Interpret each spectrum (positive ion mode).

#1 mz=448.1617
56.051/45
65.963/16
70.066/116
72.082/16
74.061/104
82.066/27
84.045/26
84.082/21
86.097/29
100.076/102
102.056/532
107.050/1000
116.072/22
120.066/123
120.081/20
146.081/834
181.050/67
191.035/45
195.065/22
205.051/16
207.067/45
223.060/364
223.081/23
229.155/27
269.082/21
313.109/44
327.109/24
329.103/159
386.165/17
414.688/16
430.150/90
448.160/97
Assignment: Ion C22H26NO9+, likely [M+H]+ of C22H25NO9; structure open. It comes off at 6.6 min.
Peak formulas, by exact mass: 448.160 precursor | 430.150 C22H24NO8+ | 329.103 C18H17O6+ | 223.060 C11H11O5+ | 191.035 C10H7O4+ | 181.050 C9H9O4+ | 146.081 C6H12NO3+ | 120.066 C4H10NO3+ | 107.050 C7H7O+ | 102.056 C4H8NO2+ | 100.076 C5H10NO+ | 74.061 C3H8NO+ | 70.066 C4H8N+ | 56.051 C3H6N+

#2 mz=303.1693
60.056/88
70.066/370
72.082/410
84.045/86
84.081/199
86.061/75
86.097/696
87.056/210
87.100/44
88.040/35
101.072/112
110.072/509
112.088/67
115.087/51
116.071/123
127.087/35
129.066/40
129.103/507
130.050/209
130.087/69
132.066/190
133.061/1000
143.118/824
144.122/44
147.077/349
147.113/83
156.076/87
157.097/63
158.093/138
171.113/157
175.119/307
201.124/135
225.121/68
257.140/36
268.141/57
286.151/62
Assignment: Low-mass fragments fit 171.113 C8H15N2O2+, 157.097 C7H13N2O2+, 147.113 C6H15N2O2+, 147.077 C5H11N2O3+, 143.118 C7H15N2O+, 132.066 C5H10NO3+, 130.087 C6H12NO2+, 130.050 C5H8NO3+, 129.103 C6H13N2O+, 116.071 C5H10NO2+, 115.087 C5H11N2O+, 112.088 C5H10N3+, 110.072 C5H8N3+, 101.072 C4H9N2O+, 87.056 C3H7N2O+, 86.097 C5H12N+, 86.061 C4H8NO+, 84.081 C5H10N+, 84.045 C4H6NO+. It comes off at 0.7 min.

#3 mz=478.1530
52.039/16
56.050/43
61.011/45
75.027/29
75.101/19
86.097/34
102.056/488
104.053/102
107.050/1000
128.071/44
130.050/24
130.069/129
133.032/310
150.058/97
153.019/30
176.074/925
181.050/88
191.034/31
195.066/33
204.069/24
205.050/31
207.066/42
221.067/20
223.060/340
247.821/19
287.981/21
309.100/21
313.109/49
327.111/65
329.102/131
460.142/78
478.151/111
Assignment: Ion C23H28NO8S+, likely [M+H]+ of C23H27NO8S; structure open. It comes off at 7.4 min.
Peak formulas, by exact mass: 478.151 precursor | 460.142 C23H26NO7S+ | 329.102 C18H17O6+ | 313.109 C18H17O5+ | 223.060 C11H11O5+ | 207.066 C11H11O4+ | 181.050 C9H9O4+ | 176.074 C7H14NO2S+ | 150.058 C5H12NO2S+ | 133.032 C5H9O2S+ | 130.069 C6H12NS+ | 128.071 C6H10NO2+ | 107.050 C7H7O+ | 104.053 C4H10NS+ | 102.056 C4H8NO2+ | 61.011 C2H5S+ | 56.050 C3H6N+

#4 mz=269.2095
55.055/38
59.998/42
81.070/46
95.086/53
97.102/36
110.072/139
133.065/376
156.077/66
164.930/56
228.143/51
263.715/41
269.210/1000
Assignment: Low-mass fragments fit 110.072 C5H8N3+. It comes off at 11.0 min.

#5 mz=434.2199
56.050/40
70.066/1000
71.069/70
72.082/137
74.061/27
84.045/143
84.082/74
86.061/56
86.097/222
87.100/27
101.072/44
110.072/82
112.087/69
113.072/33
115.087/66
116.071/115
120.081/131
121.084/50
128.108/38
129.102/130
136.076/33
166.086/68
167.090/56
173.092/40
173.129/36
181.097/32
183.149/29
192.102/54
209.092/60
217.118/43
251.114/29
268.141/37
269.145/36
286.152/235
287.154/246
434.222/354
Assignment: Low-mass fragments fit 129.102 C6H13N2O+, 120.081 C8H10N+, 116.071 C5H10NO2+, 115.087 C5H11N2O+, 112.087 C5H10N3+, 110.072 C5H8N3+, 86.097 C5H12N+, 86.061 C4H8NO+, 84.082 C5H10N+, 84.045 C4H6NO+. It comes off at 2.9 min.

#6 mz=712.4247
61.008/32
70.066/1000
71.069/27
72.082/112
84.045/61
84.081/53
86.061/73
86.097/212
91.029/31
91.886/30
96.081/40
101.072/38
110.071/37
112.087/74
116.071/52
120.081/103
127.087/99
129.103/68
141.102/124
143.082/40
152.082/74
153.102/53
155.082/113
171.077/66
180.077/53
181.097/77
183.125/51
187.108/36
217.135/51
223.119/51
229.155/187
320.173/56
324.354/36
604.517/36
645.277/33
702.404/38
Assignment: Low-mass fragments fit 171.077 C7H11N2O3+, 155.082 C7H11N2O2+, 152.082 C7H10N3O+, 141.102 C7H13N2O+, 129.103 C6H13N2O+, 127.087 C6H11N2O+, 120.081 C8H10N+, 116.071 C5H10NO2+, 112.087 C5H10N3+, 86.097 C5H12N+, 86.061 C4H8NO+, 84.081 C5H10N+. It comes off at 5.2 min.

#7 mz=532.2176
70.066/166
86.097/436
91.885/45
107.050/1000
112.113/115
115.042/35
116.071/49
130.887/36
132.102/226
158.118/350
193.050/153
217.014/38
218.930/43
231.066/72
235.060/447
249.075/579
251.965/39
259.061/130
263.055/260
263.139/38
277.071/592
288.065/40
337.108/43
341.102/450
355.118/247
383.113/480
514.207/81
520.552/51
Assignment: Formula candidates: C27H34NO10+, score 0.83. If C27H34NO10+: fragment formulas: 514.207 C27H32NO9+, 383.113 C21H19O7+, 355.118 C20H19O6+, 341.102 C19H17O6+, 337.108 C20H17O5+, 277.071 C14H13O6+, 263.055 C13H11O6+, 259.061 C14H11O5+, 249.075 C13H13O5+, 235.060 C12H11O5+, 231.066 C13H11O4+, 193.050 C10H9O4+, 158.118 C8H16NO2+, 132.102 C6H14NO2+, 116.071 C5H10NO2+, 112.113 C7H14N+, 107.050 C7H7O+, 86.097 C5H12N+, 70.066 C4H8N+. It comes off at 6.9 min.

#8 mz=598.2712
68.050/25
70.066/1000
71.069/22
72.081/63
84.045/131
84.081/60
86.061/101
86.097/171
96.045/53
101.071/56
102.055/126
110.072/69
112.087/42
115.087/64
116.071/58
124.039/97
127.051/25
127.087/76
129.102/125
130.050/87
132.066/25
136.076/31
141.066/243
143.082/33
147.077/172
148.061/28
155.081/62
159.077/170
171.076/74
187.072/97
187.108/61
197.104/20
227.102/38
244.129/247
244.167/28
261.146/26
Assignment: Low-mass fragments fit 159.077 C6H11N2O3+, 147.077 C5H11N2O3+, 141.066 C6H9N2O2+, 130.050 C5H8NO3+, 129.102 C6H13N2O+, 127.087 C6H11N2O+, 124.039 C6H6NO2+, 116.071 C5H10NO2+, 115.087 C5H11N2O+, 110.072 C5H8N3+, 102.055 C4H8NO2+, 101.071 C4H9N2O+, 96.045 C5H6NO+, 86.097 C5H12N+, 86.061 C4H8NO+, 84.081 C5H10N+, 84.045 C4H6NO+, 72.081 C4H10N+, 70.066 C4H8N+. It comes off at 1.1 min.

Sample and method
Source: Bacteroides thetaiotaomicron
Instrument: Q Exactive
Study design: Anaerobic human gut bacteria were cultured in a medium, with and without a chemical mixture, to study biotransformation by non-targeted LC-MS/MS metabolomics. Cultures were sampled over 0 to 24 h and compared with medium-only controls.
Sample: extract: methanol-water 1:1; strain: VPI-5482; method: C18 reverse phase, positive ESI, Q Exactive; treatment: chemical mixture added; time: 18 h
Dataset: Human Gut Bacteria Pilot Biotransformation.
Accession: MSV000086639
